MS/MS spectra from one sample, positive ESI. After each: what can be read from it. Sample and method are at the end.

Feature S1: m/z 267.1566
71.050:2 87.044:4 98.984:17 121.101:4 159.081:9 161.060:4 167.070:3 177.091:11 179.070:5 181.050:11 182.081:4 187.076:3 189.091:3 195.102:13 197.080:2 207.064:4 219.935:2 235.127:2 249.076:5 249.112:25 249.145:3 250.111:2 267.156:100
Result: Best ion formula, uncertain: C13H24NaO4+. Another ion of the same compound would help confirm this. tR 494 s.

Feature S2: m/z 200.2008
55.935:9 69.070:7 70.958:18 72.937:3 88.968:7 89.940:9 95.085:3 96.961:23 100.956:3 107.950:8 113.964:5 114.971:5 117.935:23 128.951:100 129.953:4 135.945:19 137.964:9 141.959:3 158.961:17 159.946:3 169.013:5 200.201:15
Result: Best ion formula, uncertain: C12H26NO+. A better scan would help confirm this. Some main peaks are unassigned, so the spectrum may be mixed. tR 494 s.

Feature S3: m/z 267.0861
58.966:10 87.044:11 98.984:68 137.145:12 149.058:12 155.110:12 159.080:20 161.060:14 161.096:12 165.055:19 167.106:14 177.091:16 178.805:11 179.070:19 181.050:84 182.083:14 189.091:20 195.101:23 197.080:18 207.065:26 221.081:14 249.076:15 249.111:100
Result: Best ion formula, uncertain: C13H15O6+. Another ion of the same compound would help confirm this. (p = 0.90). tR 495 s.
Fragment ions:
87.044 C4H7O2+
159.080 C11H11O+
161.060 C10H9O2+
161.096 C11H13O+
165.055 C9H9O3+
167.106 C10H15O2+ (C3O4 lost)
177.091 C11H13O2+ (C2H2O4 lost)
179.070 C10H11O3+ (C3H4O3 lost)
181.050 C9H9O4+ (C4H6O2 lost)
189.091 C12H13O2+ (CH2O4 lost)
195.101 C11H15O3+ (C2O3 lost)
197.080 C10H13O4+ (C3H2O2 lost)
207.065 C11H11O4+ (C2H4O2 lost)
221.081 C12H13O4+ (CH2O2 lost)
249.076 C13H13O5+ (H2O lost)

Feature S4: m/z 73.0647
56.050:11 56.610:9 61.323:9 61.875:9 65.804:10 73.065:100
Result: The ion is C4H9O+. A better scan would help confirm this. tR 496 s.

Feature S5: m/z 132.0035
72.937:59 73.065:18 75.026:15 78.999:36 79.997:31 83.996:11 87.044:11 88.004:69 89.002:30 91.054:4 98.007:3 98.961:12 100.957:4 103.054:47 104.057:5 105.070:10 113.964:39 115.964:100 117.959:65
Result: No formula scored well. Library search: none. tR 496 s.

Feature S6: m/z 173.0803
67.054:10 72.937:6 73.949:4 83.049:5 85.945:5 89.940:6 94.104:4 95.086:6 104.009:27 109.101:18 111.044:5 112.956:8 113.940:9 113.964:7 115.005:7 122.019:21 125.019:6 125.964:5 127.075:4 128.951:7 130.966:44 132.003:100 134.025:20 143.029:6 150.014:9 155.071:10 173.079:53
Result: Best ion formula, uncertain: C8H13O4+. May be an in-source fragment. Some main peaks are unassigned, so the spectrum may be mixed. tR 496 s.

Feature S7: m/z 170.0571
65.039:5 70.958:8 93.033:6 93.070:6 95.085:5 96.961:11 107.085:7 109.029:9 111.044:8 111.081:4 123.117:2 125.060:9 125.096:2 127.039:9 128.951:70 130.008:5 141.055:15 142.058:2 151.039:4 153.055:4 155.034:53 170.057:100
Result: Low-mass fragments fit 153.055 C8H9O3+, 141.055 C7H9O3+, 127.039 C6H7O3+, 125.060 C7H9O2+, 111.044 C6H7O2+, 109.029 C6H5O2+, 93.070 C7H9+, 65.039 C5H5+. No formula scored well. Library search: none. tR 497 s.

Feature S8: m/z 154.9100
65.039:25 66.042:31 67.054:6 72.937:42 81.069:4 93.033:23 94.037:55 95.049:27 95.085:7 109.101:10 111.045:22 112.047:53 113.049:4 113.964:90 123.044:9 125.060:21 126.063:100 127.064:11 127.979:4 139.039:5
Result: No formula scored well. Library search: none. tR 498 s.

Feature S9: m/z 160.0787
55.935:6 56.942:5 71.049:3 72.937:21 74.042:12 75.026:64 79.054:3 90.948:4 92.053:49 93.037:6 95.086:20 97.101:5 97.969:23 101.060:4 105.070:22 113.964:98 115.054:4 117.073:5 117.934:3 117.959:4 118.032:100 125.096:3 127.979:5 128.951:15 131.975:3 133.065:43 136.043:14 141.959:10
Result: Neutral losses: C3H6 to 118.032. Low-mass fragments fit 97.101 C7H13+, 95.086 C7H11+. No formula scored well. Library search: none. tR 499 s.

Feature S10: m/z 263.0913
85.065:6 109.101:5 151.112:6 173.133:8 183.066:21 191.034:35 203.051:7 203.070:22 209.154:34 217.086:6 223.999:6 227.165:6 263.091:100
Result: C14H15O5+; most likely C14H14O5 as [M+H]+. No structure assigned. Class: Coumarins and derivatives. (p = 0.79). tR 500 s.
Possible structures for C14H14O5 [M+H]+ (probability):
Khellactone, CC1(C)Oc2ccc3ccc(=O)oc3c2C(O)C1O 0.34
CC1(C)Oc2ccc3c(=O)ccoc3c2C(O)C1O 0.10
none of these 0.56
Fragment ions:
85.065 C5H9O+
183.066 C9H11O4+ (C5H4O lost)
191.034 C10H7O4+ (C4H8O lost)
203.070 C12H11O3+ (C2H4O2 lost)
217.086 C13H13O3+ (CH2O2 lost)
263.091 C14H15O5+ (precursor)

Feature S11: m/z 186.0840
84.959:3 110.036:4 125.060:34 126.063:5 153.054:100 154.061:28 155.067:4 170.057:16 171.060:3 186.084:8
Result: C9H13O4+; most likely C9H12O4 as [M+H]+. No structure assigned. What was isolated is the M+1 isotope of that ion. (p = 0.92). tR 500 s.

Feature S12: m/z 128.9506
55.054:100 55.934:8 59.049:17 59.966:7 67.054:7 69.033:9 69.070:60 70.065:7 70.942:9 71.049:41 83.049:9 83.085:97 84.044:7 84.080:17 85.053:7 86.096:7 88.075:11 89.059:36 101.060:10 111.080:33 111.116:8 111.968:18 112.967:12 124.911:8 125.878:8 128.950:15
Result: No formula scored well. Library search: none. tR 500 s.

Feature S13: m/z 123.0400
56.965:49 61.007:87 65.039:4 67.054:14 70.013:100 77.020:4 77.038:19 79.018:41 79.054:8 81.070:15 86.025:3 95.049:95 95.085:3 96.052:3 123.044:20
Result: Low-mass fragments fit 67.054 C5H7+. No formula scored well. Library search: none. tR 501 s.

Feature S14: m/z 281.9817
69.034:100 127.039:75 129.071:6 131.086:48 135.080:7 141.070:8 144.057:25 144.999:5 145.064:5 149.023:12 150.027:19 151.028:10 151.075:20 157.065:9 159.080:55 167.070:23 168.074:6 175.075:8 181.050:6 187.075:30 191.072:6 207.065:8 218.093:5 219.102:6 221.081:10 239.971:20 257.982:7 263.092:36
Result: Neutral losses: C2H2O to 239.971. Low-mass fragments fit 69.034 C4H5O+. No formula scored well. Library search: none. tR 502 s.

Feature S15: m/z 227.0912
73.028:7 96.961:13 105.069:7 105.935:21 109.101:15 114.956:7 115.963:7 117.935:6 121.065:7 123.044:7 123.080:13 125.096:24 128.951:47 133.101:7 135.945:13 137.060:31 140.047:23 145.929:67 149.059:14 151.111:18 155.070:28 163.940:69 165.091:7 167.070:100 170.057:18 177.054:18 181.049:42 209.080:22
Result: C11H15O5+; most likely C11H14O5 as [M+H]+. No structure assigned. (p = 0.86). tR 503 s.
Fragment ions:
73.028 C3H5O2+
105.069 C8H9+
109.101 C8H13+
121.065 C8H9O+
123.044 C7H7O2+
123.080 C8H11O+
125.096 C8H13O+
137.060 C8H9O2+ (C3H6O3 lost)
140.047 C7H8O3+•
149.059 C9H9O2+ (C2H6O3 lost)
155.070 C8H11O3+ (C3H4O2 lost)
165.091 C10H13O2+ (CH2O3 lost)
167.070 C9H11O3+ (C2H4O2 lost)
170.057 C8H10O4+•
177.054 C10H9O3+ (CH6O2 lost)
181.049 C9H9O4+ (C2H6O lost)
209.080 C11H13O4+ (H2O lost)

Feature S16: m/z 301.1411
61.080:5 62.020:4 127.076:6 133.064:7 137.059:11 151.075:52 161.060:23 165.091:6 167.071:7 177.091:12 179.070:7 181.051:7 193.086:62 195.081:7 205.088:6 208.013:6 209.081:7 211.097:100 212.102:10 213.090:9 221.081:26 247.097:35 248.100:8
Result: Best ion formula, uncertain: C16H22NaO4+. (p = 0.64). tR 503 s.
Fragment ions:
127.076 C7H11O2+
133.064 C9H9O+
137.059 C8H9O2+
151.075 C9H11O2+
161.060 C10H9O2+
165.091 C10H13O2+
167.071 C9H11O3+
177.091 C11H13O2+
179.070 C10H11O3+
193.086 C11H13O3+
209.081 C11H13O4+ (C5H9Na lost)
211.097 C11H15O4+ (C5H7Na lost)
213.090 C14H13O2+ (C2H9NaO2 lost)
221.081 C12H13O4+ (C4H9Na lost)

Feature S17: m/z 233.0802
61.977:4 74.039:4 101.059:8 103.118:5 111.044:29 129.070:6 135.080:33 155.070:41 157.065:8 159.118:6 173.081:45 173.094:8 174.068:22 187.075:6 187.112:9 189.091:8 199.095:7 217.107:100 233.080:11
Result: Best ion formula, uncertain: C13H13O4+. tR 503 s.

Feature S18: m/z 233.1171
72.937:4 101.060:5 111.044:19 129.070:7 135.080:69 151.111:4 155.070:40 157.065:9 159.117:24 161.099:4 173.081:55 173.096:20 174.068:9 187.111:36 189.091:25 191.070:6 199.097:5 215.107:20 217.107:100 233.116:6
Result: Best ion formula, uncertain: C14H17O3+. The call may need more than this one scan. (p = 0.81). tR 504 s.
Fragment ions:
101.060 C5H9O2+
111.044 C6H7O2+
129.070 C10H9+
135.080 C9H11O+ (C5H6O2 lost)
155.070 C8H11O3+ (C6H6 lost)
157.065 C11H9O+ (C3H8O2 lost)
159.117 C12H15+ (C2H2O3 lost)
173.096 C12H13O+ (C2H4O2 lost)
187.111 C13H15O+ (CH2O2 lost)
189.091 C12H13O2+ (C2H4O lost)
191.070 C11H11O3+ (C3H6 lost)
215.107 C14H15O2+ (H2O lost)
233.116 C14H17O3+ (precursor)

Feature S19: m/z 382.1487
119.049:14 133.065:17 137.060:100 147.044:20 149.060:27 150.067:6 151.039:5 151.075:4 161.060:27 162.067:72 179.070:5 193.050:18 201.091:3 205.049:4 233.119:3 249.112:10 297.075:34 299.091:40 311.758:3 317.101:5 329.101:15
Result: Tentatively guaiacylglycerol-beta-vanillic acid ether, COc1cc(C(O)C(CO)Oc2ccc(C(=O)O)cc2OC)ccc1O (C18H20O8, [M+NH4]+). (p = 0.52). tR 506 s.
Possible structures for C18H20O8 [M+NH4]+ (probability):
guaiacylglycerol-beta-vanillic acid ether, COc1cc(C(O)C(CO)Oc2ccc(C(=O)O)cc2OC)ccc1O 0.52
COc1cc(C(=O)O)ccc1Oc1ccc(C(O)C(O)CO)cc1OC 0.07
none of these 0.41
Fragment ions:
119.049 C8H7O+
133.065 C9H9O+
137.060 C8H9O2+
147.044 C9H7O2+
149.060 C9H9O2+
151.039 C8H7O3+
161.060 C10H9O2+
162.067 C10H10O2+•
179.070 C10H11O3+
193.050 C10H9O4+
205.049 C11H9O4+
249.112 C14H17O4+
297.075 C17H13O5+ (CH11NO3 lost)
299.091 C17H15O5+ (CH9NO3 lost)
317.101 C17H17O6+ (CH7NO2 lost)
329.101 C18H17O6+ (2 H2O + NH3 lost)

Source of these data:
The study covers: Bacteria, Fungi
MS platform: Q Exactive Plus
Study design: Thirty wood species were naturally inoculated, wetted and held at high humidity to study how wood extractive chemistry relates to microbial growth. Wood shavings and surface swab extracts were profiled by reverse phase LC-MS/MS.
Sample metadata: material: wood shavings extract; extract: 50% methanol soak; method: reverse phase LC-MS/MS, Q Exactive Plus
Dataset: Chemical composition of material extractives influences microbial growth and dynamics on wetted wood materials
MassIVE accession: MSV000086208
